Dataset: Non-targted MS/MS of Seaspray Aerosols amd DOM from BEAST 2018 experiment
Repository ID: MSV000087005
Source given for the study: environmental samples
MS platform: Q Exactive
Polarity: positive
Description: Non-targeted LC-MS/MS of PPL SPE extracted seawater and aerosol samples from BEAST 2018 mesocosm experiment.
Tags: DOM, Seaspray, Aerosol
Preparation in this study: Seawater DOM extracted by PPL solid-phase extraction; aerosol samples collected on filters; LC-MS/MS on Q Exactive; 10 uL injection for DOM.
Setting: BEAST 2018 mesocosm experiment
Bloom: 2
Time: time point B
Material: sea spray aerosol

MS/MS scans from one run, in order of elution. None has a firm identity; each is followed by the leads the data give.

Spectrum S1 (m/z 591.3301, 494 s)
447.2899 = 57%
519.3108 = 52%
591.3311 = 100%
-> Best ion formula, uncertain: C27H52NaO12+. (p = 0.68).
Peak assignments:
- 447.2899: C21H44NaO8+
- 519.3108: C24H48NaO10+
- 591.3311: C27H52NaO12+ (precursor)

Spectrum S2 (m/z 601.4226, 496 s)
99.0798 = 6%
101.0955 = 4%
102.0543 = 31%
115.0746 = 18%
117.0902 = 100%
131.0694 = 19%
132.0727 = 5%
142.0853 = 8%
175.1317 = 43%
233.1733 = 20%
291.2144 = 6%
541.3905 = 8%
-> By mass alone: 142.0853 C7H12NO2+, 131.0694 C6H11O3+, 117.0902 C6H13O2+, 115.0746 C6H11O2+, 102.0543 C4H8NO2+, 99.0798 C6H11O+.

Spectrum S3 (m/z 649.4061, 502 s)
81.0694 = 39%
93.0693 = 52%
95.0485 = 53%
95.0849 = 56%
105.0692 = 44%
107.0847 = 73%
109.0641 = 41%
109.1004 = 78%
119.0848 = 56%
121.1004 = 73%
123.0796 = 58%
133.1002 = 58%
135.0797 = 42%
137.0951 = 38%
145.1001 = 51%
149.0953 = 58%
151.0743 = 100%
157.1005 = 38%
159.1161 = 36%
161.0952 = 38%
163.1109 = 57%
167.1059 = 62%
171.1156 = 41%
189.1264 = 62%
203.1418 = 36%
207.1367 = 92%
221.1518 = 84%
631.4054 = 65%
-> Best ion formula, uncertain: C40H57O7+. Another ion of the same compound would help confirm this. (p = 0.70).
Peak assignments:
- 81.0694: C6H9+
- 93.0693: C7H9+
- 95.0485: C6H7O+
- 95.0849: C7H11+
- 105.0692: C8H9+
- 107.0847: C8H11+
- 109.0641: C7H9O+
- 109.1004: C8H13+
- 119.0848: C9H11+
- 121.1004: C9H13+
- 123.0796: C8H11O+
- 133.1002: C10H13+
- 135.0797: C9H11O+
- 137.0951: C9H13O+
- 145.1001: C11H13+
- 149.0953: C10H13O+
- 151.0743: C9H11O2+
- 157.1005: C12H13+
- 159.1161: C12H15+
- 161.0952: C11H13O+
- 163.1109: C11H15O+
- 167.1059: C10H15O2+
- 171.1156: C13H15+
- 189.1264: C13H17O+
- 203.1418: C14H19O+
- 207.1367: C13H19O2+
- 221.1518: C14H21O2+

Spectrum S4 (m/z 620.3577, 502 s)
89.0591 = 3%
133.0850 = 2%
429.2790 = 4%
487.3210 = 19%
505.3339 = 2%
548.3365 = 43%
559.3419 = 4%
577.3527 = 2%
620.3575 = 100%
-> By mass alone: 89.0591 C4H9O2+. Candidate ion formulas, none certain: C28H55NNaO12+, score 0.20; C34H54NO7S+, score 0.09.

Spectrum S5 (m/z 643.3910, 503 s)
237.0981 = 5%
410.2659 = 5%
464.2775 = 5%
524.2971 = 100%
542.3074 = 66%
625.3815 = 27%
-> Best ion formula, uncertain: C36H55N2O8+. (p = 0.64).
Peak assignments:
- 410.2659: C26H36NO3+
- 464.2775: C29H38NO4+
- 524.2971: C31H42NO6+
- 542.3074: C31H44NO7+
- 625.3815: C36H53N2O7+

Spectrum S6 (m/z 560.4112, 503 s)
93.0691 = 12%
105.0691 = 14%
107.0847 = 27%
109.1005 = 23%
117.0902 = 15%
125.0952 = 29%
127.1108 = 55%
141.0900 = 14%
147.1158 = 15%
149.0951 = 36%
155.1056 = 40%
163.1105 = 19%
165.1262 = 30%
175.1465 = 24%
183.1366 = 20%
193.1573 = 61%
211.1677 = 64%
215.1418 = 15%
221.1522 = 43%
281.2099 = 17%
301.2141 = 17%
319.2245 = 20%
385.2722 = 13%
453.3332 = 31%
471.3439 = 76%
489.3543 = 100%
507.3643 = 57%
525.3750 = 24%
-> Best ion formula, uncertain: C30H58NO8+. Another ion of the same compound would help confirm this. (p = 0.70).
Peak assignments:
- 93.0691: C7H9+
- 105.0691: C8H9+
- 107.0847: C8H11+
- 109.1005: C8H13+
- 117.0902: C6H13O2+
- 125.0952: C8H13O+
- 127.1108: C8H15O+
- 141.0900: C8H13O2+
- 147.1158: C11H15+
- 149.0951: C10H13O+
- 155.1056: C9H15O2+
- 163.1105: C11H15O+
- 165.1262: C11H17O+
- 175.1465: C13H19+
- 183.1366: C11H19O2+
- 193.1573: C13H21O+
- 211.1677: C13H23O2+
- 215.1418: C15H19O+
- 221.1522: C14H21O2+
- 281.2099: C17H29O3+
- 301.2141: C20H29O2+
- 471.3439: C30H47O4+
- 489.3543: C30H49O5+
- 507.3643: C30H51O6+
- 525.3750: C30H53O7+

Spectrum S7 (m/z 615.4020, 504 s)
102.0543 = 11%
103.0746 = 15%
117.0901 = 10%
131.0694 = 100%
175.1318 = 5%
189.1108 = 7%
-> By mass alone: 131.0694 C6H11O3+, 117.0901 C6H13O2+, 103.0746 C5H11O2+, 102.0543 C4H8NO2+. Candidate ion formulas, none certain: C28H59N2O12+, score 0.14.

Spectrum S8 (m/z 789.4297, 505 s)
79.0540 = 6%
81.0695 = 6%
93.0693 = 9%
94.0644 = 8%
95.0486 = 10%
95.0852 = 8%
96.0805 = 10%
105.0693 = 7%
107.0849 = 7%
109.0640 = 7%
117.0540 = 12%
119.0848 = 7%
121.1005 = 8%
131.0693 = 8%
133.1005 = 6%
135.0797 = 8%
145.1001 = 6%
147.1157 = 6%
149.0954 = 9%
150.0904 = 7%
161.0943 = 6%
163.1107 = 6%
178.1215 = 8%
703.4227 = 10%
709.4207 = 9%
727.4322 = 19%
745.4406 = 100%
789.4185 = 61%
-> Precursor loses CO2 to 745.4406. By mass alone: 163.1107 C11H15O+, 150.0904 C9H12NO+, 149.0954 C10H13O+, 147.1157 C11H15+, 145.1001 C11H13+, 135.0797 C9H11O+, 133.1005 C10H13+, 131.0693 C6H11O3+, 121.1005 C9H13+, 119.0848 C9H11+, 117.0540 C5H9O3+, 109.0640 C7H9O+, 107.0849 C8H11+, 105.0693 C8H9+, 96.0805 C6H10N+, 95.0852 C7H11+, 95.0486 C6H7O+, 94.0644 C6H8N+, 93.0693 C7H9+, 81.0695 C6H9+, 79.0540 C6H7+.

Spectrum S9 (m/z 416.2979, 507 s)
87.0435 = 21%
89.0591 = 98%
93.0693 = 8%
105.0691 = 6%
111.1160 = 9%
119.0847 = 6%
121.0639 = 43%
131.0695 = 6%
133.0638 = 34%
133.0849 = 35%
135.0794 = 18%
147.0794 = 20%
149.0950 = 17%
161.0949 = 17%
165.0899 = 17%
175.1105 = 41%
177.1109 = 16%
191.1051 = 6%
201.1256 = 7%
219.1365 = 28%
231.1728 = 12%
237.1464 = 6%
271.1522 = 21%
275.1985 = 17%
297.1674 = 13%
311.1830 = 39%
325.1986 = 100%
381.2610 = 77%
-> Likely formula C22H38O6 ([M+NH4]+, ion C22H42NO6+). (p = 0.98).
Peak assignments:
- 87.0435: C4H7O2+
- 93.0693: C7H9+
- 105.0691: C8H9+
- 111.1160: C8H15+
- 119.0847: C9H11+
- 121.0639: C8H9O+
- 131.0695: C6H11O3+
- 133.0638: C9H9O+
- 135.0794: C9H11O+
- 147.0794: C10H11O+
- 149.0950: C10H13O+
- 161.0949: C11H13O+
- 165.0899: C10H13O2+
- 175.1105: C12H15O+
- 191.1051: C12H15O2+
- 201.1256: C14H17O+
- 219.1365: C14H19O2+
- 271.1522: C14H23O5+
- 381.2610: C22H37O5+

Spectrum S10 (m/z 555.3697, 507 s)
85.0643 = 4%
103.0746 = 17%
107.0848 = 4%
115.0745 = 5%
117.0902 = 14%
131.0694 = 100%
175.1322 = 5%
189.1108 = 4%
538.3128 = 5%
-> Likely formula C27H54O11 ([M+H]+, ion C27H55O11+). (p = 0.81).
Structure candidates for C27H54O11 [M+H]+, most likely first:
- CC(O)COC(C)COC(C)COC(C)COC(C)COC(C)COC(C)COC(C)COC(C)C(=O)O (in silico) 0.14
- CC(O)COC(C)COC(C)COC(C)C(=O)OC(C)COC(C)COC(C)COC(C)COC(C)CO 0.08
- CC(O)COC(C)COC(C)COC(C)COC(C)COC(C)COC(C)COC(C)COCCC(=O)O 0.07
- not listed 0.71
Peak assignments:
- 85.0643: C5H9O+
- 103.0746: C5H11O2+
- 107.0848: C8H11+
- 115.0745: C6H11O2+
- 117.0902: C6H13O2+
- 131.0694: C6H11O3+
- 175.1322: C9H19O3+
- 189.1108: C9H17O4+

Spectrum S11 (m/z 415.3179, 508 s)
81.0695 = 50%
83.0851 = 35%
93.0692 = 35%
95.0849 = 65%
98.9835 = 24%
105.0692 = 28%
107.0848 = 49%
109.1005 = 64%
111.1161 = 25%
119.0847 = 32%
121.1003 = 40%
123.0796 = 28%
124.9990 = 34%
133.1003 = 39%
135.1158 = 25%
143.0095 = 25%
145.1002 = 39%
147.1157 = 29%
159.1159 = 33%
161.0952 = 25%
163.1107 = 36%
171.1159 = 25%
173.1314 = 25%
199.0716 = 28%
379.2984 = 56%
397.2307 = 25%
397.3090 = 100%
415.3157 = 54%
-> The ion is C27H43O3+. (p = 0.99).
Peak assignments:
- 81.0695: C6H9+
- 83.0851: C6H11+
- 93.0692: C7H9+
- 95.0849: C7H11+
- 105.0692: C8H9+
- 107.0848: C8H11+
- 109.1005: C8H13+
- 111.1161: C8H15+
- 119.0847: C9H11+
- 121.1003: C9H13+
- 123.0796: C8H11O+
- 133.1003: C10H13+
- 135.1158: C10H15+
- 145.1002: C11H13+
- 147.1157: C11H15+
- 159.1159: C12H15+
- 161.0952: C11H13O+
- 163.1107: C11H15O+
- 171.1159: C13H15+
- 173.1314: C13H17+
- 415.3157: C27H43O3+ (precursor)

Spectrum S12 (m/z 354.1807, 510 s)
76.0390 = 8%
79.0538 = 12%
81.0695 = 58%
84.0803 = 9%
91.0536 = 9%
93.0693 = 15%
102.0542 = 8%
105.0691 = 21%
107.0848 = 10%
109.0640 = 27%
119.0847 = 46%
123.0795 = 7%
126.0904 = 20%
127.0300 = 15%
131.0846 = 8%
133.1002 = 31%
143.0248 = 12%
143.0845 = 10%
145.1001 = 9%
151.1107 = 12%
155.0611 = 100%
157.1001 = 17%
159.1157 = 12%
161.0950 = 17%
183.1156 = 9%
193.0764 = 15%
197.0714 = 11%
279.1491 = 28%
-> Best ion formula, uncertain: C19H29ClNO3+. (p = 0.59).
Peak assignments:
- 76.0390: C2H6NO2+
- 79.0538: C6H7+
- 81.0695: C6H9+
- 84.0803: C5H10N+
- 91.0536: C7H7+
- 93.0693: C7H9+
- 102.0542: C4H8NO2+
- 105.0691: C8H9+
- 107.0848: C8H11+
- 109.0640: C7H9O+
- 119.0847: C9H11+
- 123.0795: C8H11O+
- 126.0904: C7H12NO+
- 127.0300: C7H8Cl+
- 131.0846: C10H11+
- 133.1002: C10H13+
- 143.0248: C7H8ClO+
- 143.0845: C11H11+
- 145.1001: C11H13+
- 151.1107: C10H15O+
- 155.0611: C9H12Cl+
- 157.1001: C12H13+
- 159.1157: C12H15+
- 161.0950: C11H13O+
- 183.1156: C14H15+
- 193.0764: C12H14Cl+
- 197.0714: C11H14ClO+
- 279.1491: C17H24ClO+

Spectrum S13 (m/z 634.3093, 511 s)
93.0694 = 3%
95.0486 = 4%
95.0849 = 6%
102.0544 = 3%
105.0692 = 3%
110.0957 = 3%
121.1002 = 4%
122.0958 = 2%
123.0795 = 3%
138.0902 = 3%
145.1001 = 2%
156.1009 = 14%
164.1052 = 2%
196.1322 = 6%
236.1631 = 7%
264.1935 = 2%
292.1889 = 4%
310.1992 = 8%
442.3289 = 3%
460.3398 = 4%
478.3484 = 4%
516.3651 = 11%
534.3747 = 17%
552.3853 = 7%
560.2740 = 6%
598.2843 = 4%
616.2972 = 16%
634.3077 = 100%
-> By mass alone: 156.1009 C8H14NO2+, 145.1001 C11H13+, 138.0902 C8H12NO+, 123.0795 C8H11O+, 122.0958 C8H12N+, 121.1002 C9H13+, 110.0957 C7H12N+, 105.0692 C8H9+, 102.0544 C4H8NO2+, 95.0849 C7H11+, 95.0486 C6H7O+, 93.0694 C7H9+.

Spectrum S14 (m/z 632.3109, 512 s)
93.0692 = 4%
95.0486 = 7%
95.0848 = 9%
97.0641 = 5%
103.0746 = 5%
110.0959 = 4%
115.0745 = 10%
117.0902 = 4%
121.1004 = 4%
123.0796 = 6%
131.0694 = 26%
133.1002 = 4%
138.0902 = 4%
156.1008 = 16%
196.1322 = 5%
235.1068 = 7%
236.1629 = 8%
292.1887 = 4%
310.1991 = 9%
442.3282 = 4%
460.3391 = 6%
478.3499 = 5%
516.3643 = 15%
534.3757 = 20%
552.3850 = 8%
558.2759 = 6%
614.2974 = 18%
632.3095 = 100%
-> By mass alone: 156.1008 C8H14NO2+, 138.0902 C8H12NO+, 133.1002 C10H13+, 131.0694 C6H11O3+, 123.0796 C8H11O+, 121.1004 C9H13+, 117.0902 C6H13O2+, 115.0745 C6H11O2+, 110.0959 C7H12N+, 103.0746 C5H11O2+, 97.0641 C6H9O+, 95.0848 C7H11+, 95.0486 C6H7O+, 93.0692 C7H9+.

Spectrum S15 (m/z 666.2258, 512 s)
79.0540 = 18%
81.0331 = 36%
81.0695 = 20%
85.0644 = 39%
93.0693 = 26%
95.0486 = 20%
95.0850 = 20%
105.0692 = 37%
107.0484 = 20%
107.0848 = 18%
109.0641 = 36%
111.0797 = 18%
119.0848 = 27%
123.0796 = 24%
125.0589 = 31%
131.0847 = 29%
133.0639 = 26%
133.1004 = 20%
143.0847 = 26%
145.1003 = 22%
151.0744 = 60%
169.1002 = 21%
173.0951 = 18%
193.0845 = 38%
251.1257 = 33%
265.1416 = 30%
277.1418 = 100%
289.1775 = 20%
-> By mass alone: 169.1002 C13H13+, 151.0744 C9H11O2+, 145.1003 C11H13+, 143.0847 C11H11+, 133.1004 C10H13+, 131.0847 C10H11+, 125.0589 C7H9O2+, 123.0796 C8H11O+, 119.0848 C9H11+, 111.0797 C7H11O+, 109.0641 C7H9O+, 107.0848 C8H11+, 107.0484 C7H7O+, 105.0692 C8H9+, 95.0850 C7H11+, 95.0486 C6H7O+, 93.0693 C7H9+, 85.0644 C5H9O+, 81.0695 C6H9+, 81.0331 C5H5O+, 79.0540 C6H7+. Candidate ion formulas, none certain: C20H44NO23+, score 0.19.

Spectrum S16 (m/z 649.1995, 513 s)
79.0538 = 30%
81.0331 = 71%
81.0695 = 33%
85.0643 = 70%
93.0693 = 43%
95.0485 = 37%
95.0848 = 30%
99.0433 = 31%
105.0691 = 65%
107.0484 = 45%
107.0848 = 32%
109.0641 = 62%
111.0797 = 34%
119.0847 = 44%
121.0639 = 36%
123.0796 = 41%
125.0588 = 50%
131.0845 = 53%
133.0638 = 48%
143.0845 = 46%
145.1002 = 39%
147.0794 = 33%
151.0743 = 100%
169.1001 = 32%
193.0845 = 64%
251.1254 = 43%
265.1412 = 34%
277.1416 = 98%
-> By mass alone: 169.1001 C13H13+, 151.0743 C9H11O2+, 145.1002 C11H13+, 143.0845 C11H11+, 131.0845 C10H11+, 125.0588 C7H9O2+, 123.0796 C8H11O+, 121.0639 C8H9O+, 119.0847 C9H11+, 111.0797 C7H11O+, 109.0641 C7H9O+, 107.0848 C8H11+, 107.0484 C7H7O+, 105.0691 C8H9+, 99.0433 C5H7O2+, 95.0848 C7H11+, 95.0485 C6H7O+, 93.0693 C7H9+, 85.0643 C5H9O+, 81.0695 C6H9+, 81.0331 C5H5O+, 79.0538 C6H7+. Candidate ion formulas, none certain: C20H41O23+, score 0.26; C31H38O13P+, score 0.17; C36H34NaO10+, score 0.09.

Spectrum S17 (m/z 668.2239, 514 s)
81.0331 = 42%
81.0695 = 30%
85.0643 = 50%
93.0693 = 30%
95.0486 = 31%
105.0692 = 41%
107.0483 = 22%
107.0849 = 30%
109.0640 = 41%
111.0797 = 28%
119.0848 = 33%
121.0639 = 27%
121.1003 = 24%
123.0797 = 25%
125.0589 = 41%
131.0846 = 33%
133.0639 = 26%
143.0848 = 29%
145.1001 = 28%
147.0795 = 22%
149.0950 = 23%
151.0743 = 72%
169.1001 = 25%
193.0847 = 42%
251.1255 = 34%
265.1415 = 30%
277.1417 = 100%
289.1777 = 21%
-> By mass alone: 169.1001 C13H13+, 151.0743 C9H11O2+, 149.0950 C10H13O+, 145.1001 C11H13+, 143.0848 C11H11+, 131.0846 C10H11+, 125.0589 C7H9O2+, 123.0797 C8H11O+, 121.1003 C9H13+, 121.0639 C8H9O+, 119.0848 C9H11+, 111.0797 C7H11O+, 109.0640 C7H9O+, 107.0849 C8H11+, 107.0483 C7H7O+, 105.0692 C8H9+, 95.0486 C6H7O+, 93.0693 C7H9+, 85.0643 C5H9O+, 81.0695 C6H9+, 81.0331 C5H5O+. Candidate ion formulas, none certain: C41H34NO8+, score 0.12.

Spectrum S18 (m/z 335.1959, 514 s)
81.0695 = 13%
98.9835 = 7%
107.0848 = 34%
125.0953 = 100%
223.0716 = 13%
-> Best ion formula, uncertain: C16H32O5P+. (p = 0.65).
Peak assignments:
- 81.0695: C6H9+
- 98.9835: H4O4P+
- 107.0848: C8H11+
- 125.0953: C8H13O+
- 223.0716: C8H16O5P+

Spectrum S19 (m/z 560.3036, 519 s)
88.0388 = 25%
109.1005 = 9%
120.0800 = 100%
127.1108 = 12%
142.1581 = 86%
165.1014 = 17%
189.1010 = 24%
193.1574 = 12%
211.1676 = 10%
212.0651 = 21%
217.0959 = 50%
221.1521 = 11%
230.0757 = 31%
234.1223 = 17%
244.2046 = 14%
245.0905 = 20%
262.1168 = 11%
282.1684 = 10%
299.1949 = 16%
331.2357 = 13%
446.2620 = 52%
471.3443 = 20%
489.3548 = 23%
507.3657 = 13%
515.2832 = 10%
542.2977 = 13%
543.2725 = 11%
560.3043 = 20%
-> Precursor loses CH3NO to 515.2832. By mass alone: 165.1014 C9H13N2O+, 142.1581 C9H20N+, 127.1108 C8H15O+, 120.0800 C8H10N+, 109.1005 C8H13+, 88.0388 C3H6NO2+. Candidate ion formulas, none certain: C28H42N5O7+, score 0.17.
